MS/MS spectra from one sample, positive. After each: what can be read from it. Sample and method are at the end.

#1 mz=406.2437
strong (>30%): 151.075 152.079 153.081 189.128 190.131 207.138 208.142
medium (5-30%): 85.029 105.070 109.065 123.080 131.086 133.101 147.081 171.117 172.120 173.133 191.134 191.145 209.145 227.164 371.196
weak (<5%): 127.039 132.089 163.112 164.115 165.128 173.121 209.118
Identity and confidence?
Best ion formula, uncertain: C19H36NO8+. RT = 5.0 min.
Peak assignments: 85.029 = C4H5O2+; 105.070 = C8H9+; 109.065 = C7H9O+; 123.080 = C8H11O+; 131.086 = C10H11+; 133.101 = C10H13+; 147.081 = C10H11O+; 151.075 = C9H11O2+; 171.117 = C13H15+; 173.133 = C13H17+; 189.128 = C13H17O+; 207.138 = C13H19O2+; 209.118 = C12H17O3+; 227.164 = C13H23O3+

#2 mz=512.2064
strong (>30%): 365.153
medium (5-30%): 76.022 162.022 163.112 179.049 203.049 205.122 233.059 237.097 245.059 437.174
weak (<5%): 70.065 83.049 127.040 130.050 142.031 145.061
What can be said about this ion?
C23H34N3O8S+; most likely C23H33N3O8S as [M+H]+. No structure assigned. Likely class: Carboxylic acids and derivatives. RT = 5.0 min.
Peak assignments: 70.065 = C4H8N+; 76.022 = C2H6NS+; 83.049 = C5H7O+; 145.061 = C5H9N2O3+; 162.022 = C5H8NO3S+; 163.112 = C11H15O+; 205.122 = C13H17O2+; 233.059 = C8H13N2O4S+; 237.097 = C9H17O7+; 245.059 = C9H13N2O4S+; 365.153 = C18H25N2O4S+; 437.174 = C21H29N2O6S+ (C2H5NO2 lost)
Chance of each structure for C23H33N3O8S [M+H]+: CCCC(SCC(NC(=O)CCC(N)C(=O)O)C(=O)NCC(=O)O)C1(C)OC(=O)C2=C1CCC=C2: 0.15; CC(C)(C)c1ccc(C(CC(=O)O)SCC(NC(=O)CCC(N)C(=O)O)C(=O)NCC(=O)O)cc1 (in silico): 0.05; none of these: 0.80

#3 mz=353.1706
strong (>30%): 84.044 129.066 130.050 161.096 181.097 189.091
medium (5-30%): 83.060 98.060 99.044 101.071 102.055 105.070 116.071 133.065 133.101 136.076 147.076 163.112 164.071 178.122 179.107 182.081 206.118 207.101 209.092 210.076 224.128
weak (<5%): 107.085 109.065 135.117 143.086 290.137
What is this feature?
C17H25N2O6+; most likely C17H24N2O6 as [M+H]+. No structure assigned. Likely class: Carboxylic acids and derivatives. RT = 5.1 min.
Peak assignments: 83.060 = C4H7N2+; 84.044 = C4H6NO+; 98.060 = C5H8NO+; 99.044 = C5H7O2+; 101.071 = C4H9N2O+; 102.055 = C4H8NO2+; 105.070 = C8H9+; 116.071 = C5H10NO2+; 129.066 = C5H9N2O2+; 130.050 = C5H8NO3+; 133.065 = C9H9O+; 133.101 = C10H13+; 136.076 = C8H10NO+; 147.076 = C5H11N2O3+; 161.096 = C11H13O+; 163.112 = C11H15O+; 164.071 = C9H10NO2+; 178.122 = C11H16NO+; 179.107 = C11H15O2+; 181.097 = C9H13N2O2+; 182.081 = C9H12NO3+; 189.091 = C12H13O2+; 206.118 = C12H16NO2+; 207.101 = C12H15O3+; 209.092 = C10H13N2O3+; 210.076 = C10H12NO4+; 224.128 = C12H18NO3+

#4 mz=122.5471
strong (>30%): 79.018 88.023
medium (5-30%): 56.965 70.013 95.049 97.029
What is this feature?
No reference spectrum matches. Formula: undetermined. RT = 5.2 min

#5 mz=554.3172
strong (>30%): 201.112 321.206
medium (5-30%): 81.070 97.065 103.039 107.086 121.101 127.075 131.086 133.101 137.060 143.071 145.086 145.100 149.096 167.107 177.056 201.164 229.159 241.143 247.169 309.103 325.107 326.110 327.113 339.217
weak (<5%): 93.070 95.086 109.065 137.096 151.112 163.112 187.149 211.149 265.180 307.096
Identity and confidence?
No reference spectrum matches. Formula: undetermined. Small ions: 167.107 C10H15O2+, 149.096 C10H13O+, 145.086 C7H13O3+, 143.071 C7H11O3+, 137.060 C8H9O2+, 133.101 C10H13+, 131.086 C10H11+, 127.075 C7H11O2+, 121.101 C9H13+, 107.086 C8H11+, 103.039 C4H7O3+, 97.065 C6H9O+, 81.070 C6H9+. RT = 5.3 min

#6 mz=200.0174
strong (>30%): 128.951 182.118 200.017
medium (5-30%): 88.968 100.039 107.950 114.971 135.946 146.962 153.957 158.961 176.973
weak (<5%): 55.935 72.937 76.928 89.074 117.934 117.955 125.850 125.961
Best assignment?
Reads as inorganic or metal-containing ion. RT = 5.3 min

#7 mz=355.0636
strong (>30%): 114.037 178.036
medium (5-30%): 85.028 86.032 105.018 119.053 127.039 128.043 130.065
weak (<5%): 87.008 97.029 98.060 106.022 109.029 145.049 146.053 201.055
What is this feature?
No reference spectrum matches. Formula: undetermined. Small ions: 130.065 C9H8N+, 127.039 C6H7O3+, 105.018 C3H5O4+, 85.028 C4H5O2+. RT = 5.3 min

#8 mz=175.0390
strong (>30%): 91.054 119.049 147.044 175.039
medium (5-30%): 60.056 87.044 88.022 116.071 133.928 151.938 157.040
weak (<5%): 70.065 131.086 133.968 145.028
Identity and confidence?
Best ion formula, uncertain: C10H7O3+. This scan alone may not settle the call. RT = 5.4 min.
Peak assignments: 91.054 = C7H7+ (C3O3 lost); 119.049 = C8H7O+ (C2O2 lost); 145.028 = C9H5O2+ (CH2O lost); 147.044 = C9H7O2+ (CO lost); 175.039 = C10H7O3+ (precursor)

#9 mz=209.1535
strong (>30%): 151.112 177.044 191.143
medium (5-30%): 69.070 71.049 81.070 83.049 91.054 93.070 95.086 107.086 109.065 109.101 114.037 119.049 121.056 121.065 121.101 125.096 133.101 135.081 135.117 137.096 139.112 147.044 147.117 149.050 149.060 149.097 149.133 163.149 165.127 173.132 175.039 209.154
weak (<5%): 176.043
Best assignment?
C13H21O2+; most likely C13H20O2 as [M+H]+. No structure assigned. RT = 5.4 min.
Peak assignments: 69.070 = C5H9+; 71.049 = C4H7O+; 81.070 = C6H9+; 83.049 = C5H7O+; 91.054 = C7H7+; 93.070 = C7H9+; 95.086 = C7H11+; 107.086 = C8H11+; 109.065 = C7H9O+; 109.101 = C8H13+; 121.065 = C8H9O+ (C5H12O lost); 121.101 = C9H13+ (C4H8O2 lost); 125.096 = C8H13O+ (C5H8O lost); 133.101 = C10H13+ (C3H8O2 lost); 135.081 = C9H11O+ (C4H10O lost); 135.117 = C10H15+ (C3H6O2 lost); 137.096 = C9H13O+ (C4H8O lost); 139.112 = C9H15O+ (C4H6O lost); 147.117 = C11H15+ (C2H6O2 lost); 149.097 = C10H13O+ (C3H8O lost); 149.133 = C11H17+ (C2H4O2 lost); 151.112 = C10H15O+ (C3H6O lost); 163.149 = C12H19+ (CH2O2 lost); 165.127 = C11H17O+ (C2H4O lost); 173.132 = C13H17+ (2 H2O lost); 191.143 = C13H19O+ (H2O lost); 209.154 = C13H21O2+ (precursor)
Chance of each structure for C13H20O2 [M+H]+: CC(=O)C=CC12OC1(C)CCCC2(C)C: 0.11; 3,3,5-trimethyl-4-[(E)-3-oxobut-1-enyl]cyclohexan-1-one, CC(=O)C=CC1C(C)CC(=O)CC1(C)C: 0.06; none of these: 0.83

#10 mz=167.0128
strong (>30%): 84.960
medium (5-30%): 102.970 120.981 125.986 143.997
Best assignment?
Reads as inorganic or metal-containing ion. RT = 5.5 min

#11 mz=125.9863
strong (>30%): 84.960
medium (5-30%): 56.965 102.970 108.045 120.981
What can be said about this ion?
Reads as calcium adduct ion (CaC3H4NO2+). RT = 5.5 min

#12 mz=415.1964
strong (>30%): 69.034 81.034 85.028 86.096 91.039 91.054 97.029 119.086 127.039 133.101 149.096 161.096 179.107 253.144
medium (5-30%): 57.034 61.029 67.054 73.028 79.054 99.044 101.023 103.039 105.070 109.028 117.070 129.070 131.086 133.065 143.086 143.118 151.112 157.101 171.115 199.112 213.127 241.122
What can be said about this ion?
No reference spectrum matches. Formula: undetermined. Neutral losses: C6H10O5 to 253.144. Small ions: 157.101 C12H13+, 151.112 C10H15O+, 149.096 C10H13O+, 143.118 C7H15N2O+, 143.086 C11H11+, 133.101 C10H13+, 131.086 C10H11+, 129.070 C10H9+, 127.039 C6H7O3+, 119.086 C9H11+, 117.070 C9H9+, 109.028 C6H5O2+, 105.070 C8H9+, 103.039 C4H7O3+, 101.023 C4H5O3+, 99.044 C5H7O2+, 97.029 C5H5O2+, 91.054 C7H7+, 91.039 C3H7O3+, 86.096 C5H12N+, 85.028 C4H5O2+, 81.034 C5H5O+, 79.054 C6H7+, 73.028 C3H5O2+, 69.034 C4H5O+, 67.054 C5H7+, 61.029 C2H5O2+, 57.034 C3H5O+. RT = 5.6 min

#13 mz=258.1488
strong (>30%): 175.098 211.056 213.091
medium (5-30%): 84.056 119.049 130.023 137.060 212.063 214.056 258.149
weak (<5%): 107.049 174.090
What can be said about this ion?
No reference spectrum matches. Formula: undetermined. Neutral losses: C2H7N to 213.091. Small ions: 137.060 C8H9O2+, 84.056 C3H6N3+. RT = 5.7 min

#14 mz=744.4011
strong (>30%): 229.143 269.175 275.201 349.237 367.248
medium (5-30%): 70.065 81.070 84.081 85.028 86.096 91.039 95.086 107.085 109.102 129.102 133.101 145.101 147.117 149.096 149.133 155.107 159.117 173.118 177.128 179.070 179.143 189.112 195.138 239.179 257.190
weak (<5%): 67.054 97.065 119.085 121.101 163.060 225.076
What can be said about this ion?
C33H62NO17+; most likely C33H58O17 as [M+NH4]+. No structure assigned. RT = 5.7 min.
Peak assignments: 67.054 = C5H7+; 81.070 = C6H9+; 85.028 = C4H5O2+; 91.039 = C3H7O3+; 95.086 = C7H11+; 97.065 = C6H9O+; 107.085 = C8H11+; 109.102 = C8H13+; 119.085 = C9H11+; 121.101 = C9H13+; 133.101 = C10H13+; 145.101 = C11H13+; 147.117 = C11H15+; 149.096 = C10H13O+; 149.133 = C11H17+; 155.107 = C9H15O2+; 159.117 = C12H15+; 163.060 = C6H11O5+; 173.118 = C9H17O3+; 177.128 = C12H17O+; 179.070 = C10H11O3+; 179.143 = C12H19O+; 189.112 = C9H17O4+; 195.138 = C12H19O2+; 225.076 = C11H13O5+; 229.143 = C12H21O4+; 239.179 = C18H23+; 257.190 = C18H25O+; 269.175 = C15H25O4+; 275.201 = C18H27O2+; 349.237 = C21H33O4+; 367.248 = C21H35O5+

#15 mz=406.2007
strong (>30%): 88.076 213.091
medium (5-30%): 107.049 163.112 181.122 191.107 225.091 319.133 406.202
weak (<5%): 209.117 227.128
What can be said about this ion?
C25H28NO4+; most likely C25H27NO4 as [M+H]+. No structure assigned. RT = 5.9 min.
Peak assignments: 88.076 = C4H10NO+; 107.049 = C7H7O+; 163.112 = C11H15O+; 181.122 = C11H17O2+; 191.107 = C12H15O2+; 213.091 = C14H13O2+; 225.091 = C15H13O2+; 319.133 = C21H19O3+ (C4H9NO lost); 406.202 = C25H28NO4+ (precursor)

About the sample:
Species: Arabidopsis thaliana
Mass spectrometer: Q Exactive
Genotype: tt4-2 mutant
Dataset: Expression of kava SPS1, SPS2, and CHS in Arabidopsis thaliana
